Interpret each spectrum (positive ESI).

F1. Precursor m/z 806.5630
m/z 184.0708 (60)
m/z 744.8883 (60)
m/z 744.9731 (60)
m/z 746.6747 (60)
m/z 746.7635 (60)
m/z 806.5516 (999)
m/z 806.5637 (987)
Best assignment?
Ion formula probably C46H81NO8P+. Retention time: 430 s.

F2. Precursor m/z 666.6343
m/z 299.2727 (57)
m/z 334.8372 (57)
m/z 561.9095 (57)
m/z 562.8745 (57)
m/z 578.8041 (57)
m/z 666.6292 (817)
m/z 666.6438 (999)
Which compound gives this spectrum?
Reads as inorganic or metal-containing ion. Retention time: 808 s.

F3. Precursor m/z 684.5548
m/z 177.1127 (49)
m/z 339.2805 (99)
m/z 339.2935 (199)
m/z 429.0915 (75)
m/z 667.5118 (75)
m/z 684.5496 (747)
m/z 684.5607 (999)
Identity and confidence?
Ion formula probably C43H74NO5+. Retention time: 690 s.

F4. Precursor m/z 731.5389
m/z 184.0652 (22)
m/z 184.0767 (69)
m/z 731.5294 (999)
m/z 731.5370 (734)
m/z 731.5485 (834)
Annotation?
Tentatively the lipid PC 32:2 (C40H76NO8P, [M+H]+). The selected precursor is its M+1 isotope peak. Retention time: 461 s.

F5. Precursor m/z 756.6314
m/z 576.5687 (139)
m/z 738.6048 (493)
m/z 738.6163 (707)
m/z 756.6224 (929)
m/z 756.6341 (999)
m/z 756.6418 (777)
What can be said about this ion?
Ion formula probably C44H86NO8+. This scan alone may not settle the call. Retention time: 811 s.

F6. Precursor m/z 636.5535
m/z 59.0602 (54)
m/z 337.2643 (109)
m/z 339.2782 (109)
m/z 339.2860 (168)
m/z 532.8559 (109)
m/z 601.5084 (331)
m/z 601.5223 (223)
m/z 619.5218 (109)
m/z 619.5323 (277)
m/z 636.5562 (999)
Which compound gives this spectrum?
Ion formula probably C39H74NO5+. Retention time: 747 s.

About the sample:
Organism or sample type: Homo sapiens
Preparation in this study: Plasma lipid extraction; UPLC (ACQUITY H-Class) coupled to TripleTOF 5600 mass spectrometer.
Material: plasma
Data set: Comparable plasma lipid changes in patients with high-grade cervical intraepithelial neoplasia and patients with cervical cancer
Keywords: Cervical cancer, Lipid metabolism
